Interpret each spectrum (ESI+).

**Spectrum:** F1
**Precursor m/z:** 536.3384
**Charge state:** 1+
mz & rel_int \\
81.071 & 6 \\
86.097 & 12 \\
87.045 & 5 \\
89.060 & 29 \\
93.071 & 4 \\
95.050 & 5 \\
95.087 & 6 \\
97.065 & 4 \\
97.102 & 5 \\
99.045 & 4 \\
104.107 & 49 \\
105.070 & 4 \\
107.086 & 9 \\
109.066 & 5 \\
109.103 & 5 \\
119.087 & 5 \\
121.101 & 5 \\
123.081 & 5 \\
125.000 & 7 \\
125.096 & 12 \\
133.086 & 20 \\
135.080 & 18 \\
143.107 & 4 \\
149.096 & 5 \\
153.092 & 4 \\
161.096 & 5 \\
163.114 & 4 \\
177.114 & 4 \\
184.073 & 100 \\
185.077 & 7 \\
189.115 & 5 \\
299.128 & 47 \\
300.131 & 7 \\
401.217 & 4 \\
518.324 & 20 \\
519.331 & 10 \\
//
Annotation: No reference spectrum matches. Formula: undetermined. Small ions: 107.086 C8H11+, 104.107 C5H14NO+, 97.102 C7H13+, 89.060 C4H9O2+, 86.097 C5H12N+, 81.071 C6H9+. Commonly read as 104.107 (choline), 89.060 (polyethylene glycol unit), though other structures fit. Eluted at 4.4 min.

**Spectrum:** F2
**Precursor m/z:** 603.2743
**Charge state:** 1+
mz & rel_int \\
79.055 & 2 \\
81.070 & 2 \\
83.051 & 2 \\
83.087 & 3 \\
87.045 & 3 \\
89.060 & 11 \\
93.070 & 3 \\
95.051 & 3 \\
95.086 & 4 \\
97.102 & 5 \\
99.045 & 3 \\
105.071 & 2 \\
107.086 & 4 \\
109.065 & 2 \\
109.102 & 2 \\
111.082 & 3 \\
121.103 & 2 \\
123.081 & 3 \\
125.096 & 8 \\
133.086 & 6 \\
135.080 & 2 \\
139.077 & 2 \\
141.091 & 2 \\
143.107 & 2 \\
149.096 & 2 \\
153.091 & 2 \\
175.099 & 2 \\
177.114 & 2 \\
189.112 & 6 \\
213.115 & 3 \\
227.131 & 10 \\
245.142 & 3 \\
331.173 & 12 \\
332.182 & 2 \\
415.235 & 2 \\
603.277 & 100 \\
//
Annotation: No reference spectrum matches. Formula: undetermined. Small ions: 143.107 C8H15O2+, 125.096 C8H13O+, 123.081 C8H11O+, 109.102 C8H13+, 109.065 C7H9O+, 107.086 C8H11+, 99.045 C5H7O2+, 97.102 C7H13+, 95.086 C7H11+, 93.070 C7H9+, 89.060 C4H9O2+, 87.045 C4H7O2+, 81.070 C6H9+, 79.055 C6H7+. Commonly read as 89.060 (polyethylene glycol unit), though other structures fit. Eluted at 4.4 min.

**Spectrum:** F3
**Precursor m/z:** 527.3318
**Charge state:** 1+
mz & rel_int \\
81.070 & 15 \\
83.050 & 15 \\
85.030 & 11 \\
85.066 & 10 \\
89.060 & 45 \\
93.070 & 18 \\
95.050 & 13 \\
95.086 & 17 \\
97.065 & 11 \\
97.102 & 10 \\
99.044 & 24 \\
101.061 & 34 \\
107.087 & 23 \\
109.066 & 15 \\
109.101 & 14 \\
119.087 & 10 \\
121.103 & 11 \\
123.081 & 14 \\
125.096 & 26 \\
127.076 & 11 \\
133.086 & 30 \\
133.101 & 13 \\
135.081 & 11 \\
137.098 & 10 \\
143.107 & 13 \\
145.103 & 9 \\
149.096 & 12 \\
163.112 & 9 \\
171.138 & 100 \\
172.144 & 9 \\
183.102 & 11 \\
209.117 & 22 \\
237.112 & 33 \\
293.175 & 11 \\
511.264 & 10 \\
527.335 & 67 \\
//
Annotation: C30H48NaO6+; most likely C30H48O6 as [M+Na]+. No structure assigned. This scan alone may not settle the call. Confidence 0.81. Eluted at 4.3 min.
Annotated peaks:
- 81.070: C6H9+
- 83.050: C5H7O+
- 85.066: C5H9O+
- 93.070: C7H9+
- 95.050: C6H7O+
- 95.086: C7H11+
- 97.065: C6H9O+
- 97.102: C7H13+
- 99.044: C5H7O2+
- 109.101: C8H13+
- 123.081: C8H11O+
- 125.096: C8H13O+
- 127.076: C7H11O2+
- 143.107: C8H15O2+
- 149.096: C10H13O+
- 163.112: C11H15O+
- 171.138: C10H19O2+
- 183.102: C10H15O3+
- 209.117: C12H17O3+
- 237.112: C13H17O4+
- 293.175: C17H25O4+
- 527.335: C30H48NaO6+ precursor

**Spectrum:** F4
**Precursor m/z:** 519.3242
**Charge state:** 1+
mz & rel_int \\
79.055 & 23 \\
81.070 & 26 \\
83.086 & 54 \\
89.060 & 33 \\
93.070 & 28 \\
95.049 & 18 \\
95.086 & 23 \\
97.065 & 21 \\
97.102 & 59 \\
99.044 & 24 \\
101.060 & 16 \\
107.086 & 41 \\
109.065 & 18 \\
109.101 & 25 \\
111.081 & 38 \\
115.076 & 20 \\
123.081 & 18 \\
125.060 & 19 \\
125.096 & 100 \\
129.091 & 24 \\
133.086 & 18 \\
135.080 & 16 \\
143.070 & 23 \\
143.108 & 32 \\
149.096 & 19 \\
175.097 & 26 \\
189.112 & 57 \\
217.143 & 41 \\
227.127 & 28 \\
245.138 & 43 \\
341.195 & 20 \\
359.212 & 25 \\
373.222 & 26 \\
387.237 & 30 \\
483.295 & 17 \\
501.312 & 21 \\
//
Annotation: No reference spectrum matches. Formula: undetermined. Small ions: 123.081 C8H11O+, 115.076 C6H11O2+, 111.081 C7H11O+, 109.101 C8H13+, 109.065 C7H9O+, 107.086 C8H11+, 101.060 C5H9O2+, 99.044 C5H7O2+, 97.102 C7H13+, 97.065 C6H9O+, 95.086 C7H11+, 95.049 C6H7O+, 93.070 C7H9+, 89.060 C4H9O2+, 83.086 C6H11+, 81.070 C6H9+, 79.055 C6H7+. Commonly read as 89.060 (polyethylene glycol unit), though other structures fit. Eluted at 4.3 min.

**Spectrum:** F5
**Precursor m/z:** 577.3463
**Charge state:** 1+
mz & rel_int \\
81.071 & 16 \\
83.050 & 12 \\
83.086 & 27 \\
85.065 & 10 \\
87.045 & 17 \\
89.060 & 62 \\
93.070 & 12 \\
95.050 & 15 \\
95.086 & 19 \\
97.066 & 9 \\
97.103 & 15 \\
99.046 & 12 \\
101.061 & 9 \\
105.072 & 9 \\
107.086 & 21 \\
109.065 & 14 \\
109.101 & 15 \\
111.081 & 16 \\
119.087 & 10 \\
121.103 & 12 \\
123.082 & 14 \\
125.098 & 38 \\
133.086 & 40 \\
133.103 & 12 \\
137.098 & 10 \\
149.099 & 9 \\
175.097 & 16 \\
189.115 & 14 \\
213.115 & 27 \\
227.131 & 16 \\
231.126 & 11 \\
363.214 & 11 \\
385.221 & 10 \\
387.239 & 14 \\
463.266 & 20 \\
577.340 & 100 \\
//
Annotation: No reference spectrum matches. Formula: undetermined. Small ions: 111.081 C7H11O+, 109.101 C8H13+, 109.065 C7H9O+, 107.086 C8H11+, 95.086 C7H11+, 95.050 C6H7O+, 93.070 C7H9+, 89.060 C4H9O2+, 87.045 C4H7O2+, 85.065 C5H9O+, 83.086 C6H11+, 83.050 C5H7O+. Commonly read as 89.060 (polyethylene glycol unit), though other structures fit. Eluted at 4.4 min.

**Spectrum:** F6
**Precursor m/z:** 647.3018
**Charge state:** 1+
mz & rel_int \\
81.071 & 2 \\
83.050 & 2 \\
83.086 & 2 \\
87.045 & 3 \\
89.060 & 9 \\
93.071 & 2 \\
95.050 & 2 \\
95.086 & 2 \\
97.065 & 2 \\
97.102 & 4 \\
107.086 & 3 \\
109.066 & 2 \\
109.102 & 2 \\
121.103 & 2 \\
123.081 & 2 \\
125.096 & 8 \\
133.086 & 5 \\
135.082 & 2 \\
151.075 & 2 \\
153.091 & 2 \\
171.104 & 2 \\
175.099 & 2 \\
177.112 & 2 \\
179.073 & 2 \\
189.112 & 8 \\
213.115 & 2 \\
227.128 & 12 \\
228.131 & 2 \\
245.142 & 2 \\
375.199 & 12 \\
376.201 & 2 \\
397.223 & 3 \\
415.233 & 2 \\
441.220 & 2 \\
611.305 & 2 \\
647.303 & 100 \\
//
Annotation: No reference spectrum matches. Formula candidates: C29H47N2O14+, score 0.20. Small ions: 123.081 C8H11O+, 109.102 C8H13+, 107.086 C8H11+, 97.102 C7H13+, 97.065 C6H9O+, 95.086 C7H11+, 95.050 C6H7O+, 89.060 C4H9O2+, 87.045 C4H7O2+, 83.086 C6H11+, 83.050 C5H7O+. Commonly read as 89.060 (polyethylene glycol unit), though other structures fit. Eluted at 4.4 min.

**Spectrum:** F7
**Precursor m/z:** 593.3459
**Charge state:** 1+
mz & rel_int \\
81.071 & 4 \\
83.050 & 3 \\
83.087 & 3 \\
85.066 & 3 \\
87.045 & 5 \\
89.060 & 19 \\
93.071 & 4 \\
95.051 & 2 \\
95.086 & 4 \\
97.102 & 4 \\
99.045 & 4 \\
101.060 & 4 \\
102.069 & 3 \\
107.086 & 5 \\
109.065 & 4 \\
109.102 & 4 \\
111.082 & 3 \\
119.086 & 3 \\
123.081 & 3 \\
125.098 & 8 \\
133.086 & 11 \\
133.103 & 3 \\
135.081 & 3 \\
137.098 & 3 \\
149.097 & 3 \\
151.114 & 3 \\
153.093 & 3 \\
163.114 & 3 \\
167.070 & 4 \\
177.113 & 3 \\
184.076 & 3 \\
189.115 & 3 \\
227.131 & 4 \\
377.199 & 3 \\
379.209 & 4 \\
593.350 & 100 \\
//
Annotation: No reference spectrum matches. Formula: undetermined. Small ions: 149.097 C10H13O+, 123.081 C8H11O+, 119.086 C9H11+, 109.102 C8H13+, 109.065 C7H9O+, 107.086 C8H11+, 101.060 C5H9O2+, 99.045 C5H7O2+, 97.102 C7H13+, 95.086 C7H11+, 93.071 C7H9+, 89.060 C4H9O2+, 87.045 C4H7O2+, 83.050 C5H7O+, 81.071 C6H9+. Commonly read as 89.060 (polyethylene glycol unit), though other structures fit. Eluted at 4.3 min.

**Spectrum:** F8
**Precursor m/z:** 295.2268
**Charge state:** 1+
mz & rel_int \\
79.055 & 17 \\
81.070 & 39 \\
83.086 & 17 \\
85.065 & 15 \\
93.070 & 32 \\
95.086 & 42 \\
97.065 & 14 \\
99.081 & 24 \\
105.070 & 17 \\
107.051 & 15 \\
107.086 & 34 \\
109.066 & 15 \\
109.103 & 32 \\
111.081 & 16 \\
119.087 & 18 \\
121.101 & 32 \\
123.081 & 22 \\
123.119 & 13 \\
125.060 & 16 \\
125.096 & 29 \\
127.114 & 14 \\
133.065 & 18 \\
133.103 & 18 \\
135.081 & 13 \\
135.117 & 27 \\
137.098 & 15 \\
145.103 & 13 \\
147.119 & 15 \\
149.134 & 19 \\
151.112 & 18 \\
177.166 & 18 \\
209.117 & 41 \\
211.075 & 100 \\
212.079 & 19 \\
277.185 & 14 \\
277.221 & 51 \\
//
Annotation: C18H31O3+; most likely C18H30O3 as [M+H]+. No structure assigned. Confidence 0.97. Eluted at 4.4 min.
Annotated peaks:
- 79.055: C6H7+
- 81.070: C6H9+
- 83.086: C6H11+
- 85.065: C5H9O+
- 93.070: C7H9+
- 95.086: C7H11+
- 97.065: C6H9O+
- 99.081: C6H11O+
- 105.070: C8H9+
- 107.086: C8H11+
- 111.081: C7H11O+
- 121.101: C9H13+
- 123.081: C8H11O+
- 125.060: C7H9O2+
- 125.096: C8H13O+
- 133.065: C9H9O+
- 135.117: C10H15+
- 151.112: C10H15O+
- 209.117: C12H17O3+

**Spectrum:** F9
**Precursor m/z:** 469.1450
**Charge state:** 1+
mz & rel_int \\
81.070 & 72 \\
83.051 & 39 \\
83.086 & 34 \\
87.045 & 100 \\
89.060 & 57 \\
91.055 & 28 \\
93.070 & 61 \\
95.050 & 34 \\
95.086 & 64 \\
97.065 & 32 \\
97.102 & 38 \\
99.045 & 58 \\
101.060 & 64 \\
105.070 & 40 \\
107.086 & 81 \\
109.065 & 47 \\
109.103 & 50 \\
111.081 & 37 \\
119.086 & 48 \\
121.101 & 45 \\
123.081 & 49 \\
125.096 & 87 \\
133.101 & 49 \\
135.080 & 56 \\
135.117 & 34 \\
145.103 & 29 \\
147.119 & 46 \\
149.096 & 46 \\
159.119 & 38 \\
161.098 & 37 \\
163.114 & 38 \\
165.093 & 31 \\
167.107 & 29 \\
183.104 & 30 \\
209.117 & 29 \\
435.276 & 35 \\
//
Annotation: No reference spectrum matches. Formula: undetermined. Small ions: 135.117 C10H15+, 125.096 C8H13O+, 123.081 C8H11O+, 121.101 C9H13+, 119.086 C9H11+, 111.081 C7H11O+, 109.065 C7H9O+, 107.086 C8H11+, 105.070 C8H9+, 101.060 C5H9O2+, 99.045 C5H7O2+, 97.102 C7H13+, 97.065 C6H9O+, 95.086 C7H11+, 95.050 C6H7O+, 93.070 C7H9+, 91.055 C7H7+, 89.060 C4H9O2+, 83.086 C6H11+, 81.070 C6H9+. Commonly read as 91.055 (benzyl or tropylium), 89.060 (polyethylene glycol unit), though other structures fit. Eluted at 4.3 min.

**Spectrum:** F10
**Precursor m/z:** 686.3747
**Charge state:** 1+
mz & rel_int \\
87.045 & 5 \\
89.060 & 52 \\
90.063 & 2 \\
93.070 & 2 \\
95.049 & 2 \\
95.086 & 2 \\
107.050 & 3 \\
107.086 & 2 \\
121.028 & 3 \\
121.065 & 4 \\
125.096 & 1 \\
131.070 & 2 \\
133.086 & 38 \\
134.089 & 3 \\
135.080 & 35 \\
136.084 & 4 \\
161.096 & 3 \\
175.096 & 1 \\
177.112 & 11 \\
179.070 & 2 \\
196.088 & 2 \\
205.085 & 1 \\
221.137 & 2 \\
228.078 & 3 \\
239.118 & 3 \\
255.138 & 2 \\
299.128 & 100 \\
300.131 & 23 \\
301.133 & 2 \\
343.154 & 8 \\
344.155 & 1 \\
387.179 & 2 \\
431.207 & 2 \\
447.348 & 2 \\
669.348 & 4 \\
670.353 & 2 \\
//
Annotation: Ion formula probably C34H56NO13+. Confidence 0.51. Eluted at 4.4 min.
Annotated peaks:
- 87.045: C4H7O2+
- 89.060: C4H9O2+
- 177.112: C8H17O4+
- 299.128: C18H19O4+
- 343.154: C20H23O5+

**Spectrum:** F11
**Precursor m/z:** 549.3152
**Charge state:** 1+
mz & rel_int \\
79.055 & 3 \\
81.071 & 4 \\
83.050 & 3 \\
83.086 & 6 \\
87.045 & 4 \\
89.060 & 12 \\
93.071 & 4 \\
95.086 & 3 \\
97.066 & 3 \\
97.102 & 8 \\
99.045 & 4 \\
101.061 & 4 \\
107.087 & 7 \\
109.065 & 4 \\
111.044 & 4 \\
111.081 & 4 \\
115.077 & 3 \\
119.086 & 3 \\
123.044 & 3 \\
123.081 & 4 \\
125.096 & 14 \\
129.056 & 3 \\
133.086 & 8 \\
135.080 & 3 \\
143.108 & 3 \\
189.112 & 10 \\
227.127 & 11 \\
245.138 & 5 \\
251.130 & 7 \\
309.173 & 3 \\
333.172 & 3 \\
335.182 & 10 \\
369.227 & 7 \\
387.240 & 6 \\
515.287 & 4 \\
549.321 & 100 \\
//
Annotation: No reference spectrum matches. Formula: undetermined. Small ions: 123.081 C8H11O+, 119.086 C9H11+, 111.081 C7H11O+, 111.044 C6H7O2+, 109.065 C7H9O+, 99.045 C5H7O2+, 97.102 C7H13+, 95.086 C7H11+, 89.060 C4H9O2+, 87.045 C4H7O2+, 83.086 C6H11+, 83.050 C5H7O+. Commonly read as 89.060 (polyethylene glycol unit), though other structures fit. Eluted at 4.3 min.

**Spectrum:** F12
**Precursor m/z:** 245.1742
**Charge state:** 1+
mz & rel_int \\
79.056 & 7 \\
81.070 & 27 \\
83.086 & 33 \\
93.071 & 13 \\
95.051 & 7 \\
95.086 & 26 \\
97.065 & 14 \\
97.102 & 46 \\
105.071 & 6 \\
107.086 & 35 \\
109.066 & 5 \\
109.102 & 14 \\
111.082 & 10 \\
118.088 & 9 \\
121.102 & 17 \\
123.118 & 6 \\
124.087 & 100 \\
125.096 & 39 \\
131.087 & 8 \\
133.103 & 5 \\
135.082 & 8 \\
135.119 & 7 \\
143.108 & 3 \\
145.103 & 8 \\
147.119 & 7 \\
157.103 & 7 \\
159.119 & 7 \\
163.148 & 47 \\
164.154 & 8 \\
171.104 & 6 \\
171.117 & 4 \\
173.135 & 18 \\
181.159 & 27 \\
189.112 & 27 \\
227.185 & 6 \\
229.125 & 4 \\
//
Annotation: Tentatively Brassylic acid, O=C(O)CCCCCCCCCCCC(=O)O or a related isomer (C13H24O4, [M+H]+). Likely class: Fatty Acyls. Confidence 0.50. Eluted at 4.3 min.
Annotated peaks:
- 81.070: C6H9+
- 83.086: C6H11+
- 95.086: C7H11+
- 97.065: C6H9O+
- 97.102: C7H13+
- 107.086: C8H11+
- 109.102: C8H13+
- 121.102: C9H13+
- 125.096: C8H13O+
- 163.148: C12H19+
- 181.159: C12H21O+
- 189.112: C9H17O4+
Ranked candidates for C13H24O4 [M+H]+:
- Brassylic acid, O=C(O)CCCCCCCCCCCC(=O)O 0.50
- other 0.50

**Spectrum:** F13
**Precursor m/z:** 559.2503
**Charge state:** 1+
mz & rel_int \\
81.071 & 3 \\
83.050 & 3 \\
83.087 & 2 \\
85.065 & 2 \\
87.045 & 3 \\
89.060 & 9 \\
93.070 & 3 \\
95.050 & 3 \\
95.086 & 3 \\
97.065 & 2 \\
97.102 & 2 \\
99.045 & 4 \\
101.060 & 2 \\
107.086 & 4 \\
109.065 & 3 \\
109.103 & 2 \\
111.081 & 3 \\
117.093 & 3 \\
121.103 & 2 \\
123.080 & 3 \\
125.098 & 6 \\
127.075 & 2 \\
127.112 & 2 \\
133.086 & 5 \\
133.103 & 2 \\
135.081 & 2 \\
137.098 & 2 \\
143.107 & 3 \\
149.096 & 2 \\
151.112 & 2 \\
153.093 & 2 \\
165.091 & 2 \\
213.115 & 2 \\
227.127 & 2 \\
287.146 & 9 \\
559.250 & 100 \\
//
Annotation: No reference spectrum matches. Formula: undetermined. Small ions: 111.081 C7H11O+, 109.065 C7H9O+, 107.086 C8H11+, 101.060 C5H9O2+, 99.045 C5H7O2+, 97.102 C7H13+, 97.065 C6H9O+, 95.086 C7H11+, 95.050 C6H7O+, 93.070 C7H9+, 89.060 C4H9O2+, 87.045 C4H7O2+, 85.065 C5H9O+, 83.050 C5H7O+. Commonly read as 89.060 (polyethylene glycol unit), though other structures fit. Eluted at 4.4 min.

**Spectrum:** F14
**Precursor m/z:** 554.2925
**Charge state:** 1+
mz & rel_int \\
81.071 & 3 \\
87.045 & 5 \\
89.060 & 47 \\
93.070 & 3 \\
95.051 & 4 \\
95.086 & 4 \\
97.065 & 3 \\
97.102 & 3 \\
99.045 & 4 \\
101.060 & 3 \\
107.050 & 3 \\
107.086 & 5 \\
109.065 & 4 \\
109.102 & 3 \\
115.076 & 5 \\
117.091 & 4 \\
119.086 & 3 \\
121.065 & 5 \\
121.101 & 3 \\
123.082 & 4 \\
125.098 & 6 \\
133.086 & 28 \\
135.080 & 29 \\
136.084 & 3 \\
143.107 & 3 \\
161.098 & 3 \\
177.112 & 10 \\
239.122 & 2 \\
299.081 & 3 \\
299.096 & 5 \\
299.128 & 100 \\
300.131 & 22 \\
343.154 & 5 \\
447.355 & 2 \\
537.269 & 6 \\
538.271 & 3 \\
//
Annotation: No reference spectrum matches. Formula: undetermined. Small ions: 89.060 C4H9O2+. Commonly read as 89.060 (polyethylene glycol unit), though other structures fit. Eluted at 4.4 min.

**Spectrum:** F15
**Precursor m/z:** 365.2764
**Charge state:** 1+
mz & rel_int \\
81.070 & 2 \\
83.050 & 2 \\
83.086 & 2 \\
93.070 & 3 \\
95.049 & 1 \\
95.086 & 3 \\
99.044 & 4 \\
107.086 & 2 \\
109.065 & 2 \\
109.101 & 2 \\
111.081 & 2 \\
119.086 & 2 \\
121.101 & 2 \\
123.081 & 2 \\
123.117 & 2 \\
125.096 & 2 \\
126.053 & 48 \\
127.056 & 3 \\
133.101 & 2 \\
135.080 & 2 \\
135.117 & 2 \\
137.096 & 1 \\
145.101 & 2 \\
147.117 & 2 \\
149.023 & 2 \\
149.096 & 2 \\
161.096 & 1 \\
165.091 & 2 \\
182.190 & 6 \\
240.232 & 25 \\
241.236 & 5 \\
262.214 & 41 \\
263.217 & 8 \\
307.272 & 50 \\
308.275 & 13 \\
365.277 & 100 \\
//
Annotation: Likely Lauramidopropyl betaine, CCCCCCCCCCCC(=O)NCCC[N+](C)(C)CC(=O)[O-] or a close isomer (C19H38N2O3, [M+Na]+). Confidence 0.84. Eluted at 4.3 min.
Annotated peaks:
- 81.070: C6H9+
- 93.070: C7H9+
- 95.086: C7H11+
- 99.044: C5H7O2+
- 107.086: C8H11+
- 109.101: C8H13+
- 121.101: C9H13+
- 123.081: C8H11O+
- 126.053: C4H9NNaO2+
- 182.190: C12H24N+
- 240.232: C15H30NO+
- 262.214: C15H29NNaO+
- 307.272: C17H36N2NaO+
- 365.277: C19H38N2NaO3+ precursor
Ranked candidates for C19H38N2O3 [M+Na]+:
- Lauramidopropyl betaine, CCCCCCCCCCCC(=O)NCCC[N+](C)(C)CC(=O)[O-] 0.84
- other 0.16

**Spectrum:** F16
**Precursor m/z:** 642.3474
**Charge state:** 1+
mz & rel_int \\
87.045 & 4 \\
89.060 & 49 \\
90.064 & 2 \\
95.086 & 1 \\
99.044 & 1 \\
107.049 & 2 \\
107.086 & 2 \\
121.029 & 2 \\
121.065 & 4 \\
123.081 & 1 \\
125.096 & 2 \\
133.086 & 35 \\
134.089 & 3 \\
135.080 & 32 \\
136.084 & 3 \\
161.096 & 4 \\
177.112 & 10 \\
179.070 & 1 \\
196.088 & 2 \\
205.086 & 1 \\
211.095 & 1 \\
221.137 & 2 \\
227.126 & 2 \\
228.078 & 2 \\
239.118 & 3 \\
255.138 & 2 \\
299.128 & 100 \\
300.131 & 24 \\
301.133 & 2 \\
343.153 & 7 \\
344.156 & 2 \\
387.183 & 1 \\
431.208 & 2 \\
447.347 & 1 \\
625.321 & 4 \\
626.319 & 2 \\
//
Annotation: Ion formula probably C32H52NO12+. Confidence 0.56. Eluted at 4.4 min.
Annotated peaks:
- 87.045: C4H7O2+
- 89.060: C4H9O2+
- 177.112: C8H17O4+
- 299.128: C18H19O4+
- 343.153: C20H23O5+
- 625.321: C32H49O12+
Ranked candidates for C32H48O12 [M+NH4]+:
- CC(C)(c1ccc(O)cc1)c1ccc(OC(=O)OCCOCCOCCOCCOCCOCCOCCOCCO)cc1 (in silico) 0.10
- other 0.90

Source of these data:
Source given for the study: environmental samples
MS platform: Q Exactive
Study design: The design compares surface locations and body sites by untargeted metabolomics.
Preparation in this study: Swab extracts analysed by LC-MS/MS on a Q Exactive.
Material: car surface swab
Dataset: MS Human habitat Group 3
Keywords: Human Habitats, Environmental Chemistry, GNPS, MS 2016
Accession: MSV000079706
